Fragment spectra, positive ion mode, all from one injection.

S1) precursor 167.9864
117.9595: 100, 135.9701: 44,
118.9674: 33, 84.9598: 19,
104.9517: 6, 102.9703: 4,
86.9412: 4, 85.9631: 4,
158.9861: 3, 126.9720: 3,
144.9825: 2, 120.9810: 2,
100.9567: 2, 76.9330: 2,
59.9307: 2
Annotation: Reads as inorganic or metal-containing ion. Confidence 0.80. Eluted at 10.3 min.

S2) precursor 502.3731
89.0597: 100, 133.0858: 59,
121.0648: 38 = C8H9O+, 71.0858: 36 = C5H11+,
165.0910: 28 = C10H13O2+, 359.2062: 26 = C18H31O7+,
291.2318: 24, 57.0704: 19 = C4H9+,
85.1013: 19 = C6H13+, 247.2054: 15 = C17H27O+,
177.1120: 14, 209.1179: 9 = C12H17O3+,
87.0442: 8 = C4H7O2+, 147.0805: 8 = C10H11O+,
485.3462: 7 = C27H49O7+ (loss of NH3), 149.0964: 4 = C10H13O+,
163.0752: 3, 163.1117: 3,
335.2593: 3, 107.0702: 2,
315.1801: 2, 131.0708: 2
Annotation: Tentatively CCCCCCCCCc1ccc(OCCOCCOCCOCCOCCOCCO)cc1 or a related isomer (C27H48O7, [M+NH4]+). Class: Benzene and substituted derivatives. Confidence 0.51. Eluted at 5.7 min.
Ranked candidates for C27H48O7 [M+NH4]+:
CCCCCCC(C)(C)c1ccc(OCCOCCOCCOCCOCCOCCO)cc1: 21%
CCCCCCCCCc1ccc(OCCOCCOCCOCCOCCOCCO)cc1: 14%
none of these: 65%

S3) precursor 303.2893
89.0598: 100, 107.0702: 79 = C4H11O3+,
57.0704: 70 = C4H9+, 71.0858: 65 = C5H11+,
85.1013: 51 = C6H13+, 89.0235: 17
Annotation: Tentatively 2-(2-tetradecoxyethoxy)ethanol, CCCCCCCCCCCCCCOCCOCCO or a related isomer (C18H38O3, [M+H]+). Class: Organooxygen compounds. Confidence 0.57. Eluted at 6.5 min.
Ranked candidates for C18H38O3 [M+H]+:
2-(2-tetradecoxyethoxy)ethanol, CCCCCCCCCCCCCCOCCOCCO: 57%
none of these: 43%

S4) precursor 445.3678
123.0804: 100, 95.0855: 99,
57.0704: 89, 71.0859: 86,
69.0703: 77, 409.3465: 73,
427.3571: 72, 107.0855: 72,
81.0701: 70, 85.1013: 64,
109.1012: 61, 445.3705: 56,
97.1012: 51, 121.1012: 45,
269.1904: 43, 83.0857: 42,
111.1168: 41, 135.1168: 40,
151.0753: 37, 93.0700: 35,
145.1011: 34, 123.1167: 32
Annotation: Mass differences fit H2O to 427.3571, 2 H2O to 409.3465. By mass alone: 151.0753 C9H11O2+, 145.1011 C11H13+, 135.1168 C10H15+, 123.1167 C9H15+, 123.0804 C8H11O+, 121.1012 C9H13+, 111.1168 C8H15+, 109.1012 C8H13+, 107.0855 C8H11+, 97.1012 C7H13+, 95.0855 C7H11+, 93.0700 C7H9+, 85.1013 C6H13+, 83.0857 C6H11+, 81.0701 C6H9+, 71.0859 C5H11+, 69.0703 C5H9+. Eluted at 6.9 min.

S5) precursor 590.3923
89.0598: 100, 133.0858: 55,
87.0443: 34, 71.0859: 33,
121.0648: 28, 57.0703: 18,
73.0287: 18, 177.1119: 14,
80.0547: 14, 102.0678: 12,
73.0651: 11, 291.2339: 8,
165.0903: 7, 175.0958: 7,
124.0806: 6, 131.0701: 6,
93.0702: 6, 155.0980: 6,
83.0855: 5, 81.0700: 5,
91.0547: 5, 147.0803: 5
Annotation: By mass alone: 133.0858 C6H13O3+, 131.0701 C6H11O3+, 121.0648 C8H9O+, 93.0702 C7H9+, 89.0598 C4H9O2+, 87.0443 C4H7O2+, 83.0855 C6H11+, 73.0651 C4H9O+, 73.0287 C3H5O2+, 71.0859 C5H11+, 57.0703 C4H9+. Eluted at 5.4 min.

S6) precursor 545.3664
545.3650: 100 = precursor, 89.0597: 15 = C4H9O2+,
87.0442: 11 = C4H7O2+, 71.0858: 8 = C5H11+,
57.0703: 8 = C4H9+, 133.0859: 6 = C6H13O3+,
487.3604: 6 = C25H52NaO7+ (loss of C2H2O2), 85.1012: 5 = C6H13+,
497.9052: 4, 470.4055: 4,
375.8597: 4, 99.0366: 3
Annotation: Tentatively CCCCCCCCCCCCCOCCOCCOCCOCCOCCOCCOCC(=O)O or a related isomer (C27H54O9, [M+Na]+). This scan alone may not settle the call. Confidence 0.66. Eluted at 5.9 min.
Ranked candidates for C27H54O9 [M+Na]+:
CCCCCCCCCCCCCOCCOCCOCCOCCOCCOCCOCC(=O)O: 66%
none of these: 34%

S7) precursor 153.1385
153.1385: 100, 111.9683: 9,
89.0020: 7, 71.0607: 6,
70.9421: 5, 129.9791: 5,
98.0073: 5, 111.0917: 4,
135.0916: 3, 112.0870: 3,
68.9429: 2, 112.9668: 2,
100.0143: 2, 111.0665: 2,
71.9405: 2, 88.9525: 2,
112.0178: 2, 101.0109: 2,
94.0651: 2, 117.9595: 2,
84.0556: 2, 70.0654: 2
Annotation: The ion is C9H17N2+. This scan alone may not settle the call. Eluted at 10.2 min.

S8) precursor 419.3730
89.0597: 100, 303.2289: 46,
133.0862: 35, 71.0859: 28 = C5H11+,
57.0704: 21 = C4H9+, 85.1012: 19 = C6H13+,
195.1230: 19 = C8H19O5+, 139.0735: 9,
177.1119: 8, 97.1012: 6 = C7H13+,
83.0858: 6 = C6H11+, 69.0702: 6 = C5H9+,
197.2113: 5, 251.1895: 5,
50.9494: 4
Annotation: Tentatively 2-[2-[2-(2-hexadecoxyethoxy)ethoxy]ethoxy]ethanol, CCCCCCCCCCCCCCCCOCCOCCOCCOCCO or a related isomer (C24H50O5, [M+H]+). Confidence 0.64. Eluted at 7.0 min.
Ranked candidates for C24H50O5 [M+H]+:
2-[2-[2-(2-hexadecoxyethoxy)ethoxy]ethoxy]ethanol, CCCCCCCCCCCCCCCCOCCOCCOCCOCCO: 64%
none of these: 36%

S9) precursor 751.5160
751.5167: 100 = precursor, 89.0598: 50 = C4H9O2+,
133.0858: 26 = C6H13O3+, 87.0442: 16 = C4H7O2+,
71.0858: 12 = C5H11+, 85.1011: 10 = C6H13+,
121.0647: 9 = C8H9O+, 177.1122: 8 = C8H17O4+,
305.2458: 6, 131.0703: 5 = C6H11O3+,
57.0703: 5 = C4H9+, 73.0651: 4 = C4H9O+,
73.0285: 4 = C3H5O2+, 175.0969: 4 = C8H15O4+,
102.0675: 3, 304.6819: 3,
291.0963: 3, 83.9860: 2
Annotation: Ion C37H76NaO13+, likely [M+Na]+ of C37H76O13; structure open. Class: Organooxygen compounds. This ion alone may not settle the call. Confidence 0.80. Eluted at 5.7 min.

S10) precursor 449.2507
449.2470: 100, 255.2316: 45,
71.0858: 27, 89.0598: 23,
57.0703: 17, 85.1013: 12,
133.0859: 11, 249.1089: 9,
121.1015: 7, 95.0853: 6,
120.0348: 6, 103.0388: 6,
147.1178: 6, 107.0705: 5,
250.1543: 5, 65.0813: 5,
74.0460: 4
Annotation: By mass alone: 133.0859 C6H13O3+, 121.1015 C9H13+, 107.0705 C4H11O3+, 103.0388 C4H7O3+, 95.0853 C7H11+, 89.0598 C4H9O2+, 85.1013 C6H13+, 71.0858 C5H11+, 57.0703 C4H9+. Eluted at 6.2 min.

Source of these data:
Sample origin: Homo sapiens
MS platform: Q Exactive
This injection: material: nasal cavity swab; time: day 13; clinical group: Staphylococcus aureus device infection; extract: ethanol-water (1:1); treatment: bacteriophage therapy with antibiotics; method: C18 reverse phase, positive ESI, Q Exactive
Dataset: Bacteriophage
Keywords: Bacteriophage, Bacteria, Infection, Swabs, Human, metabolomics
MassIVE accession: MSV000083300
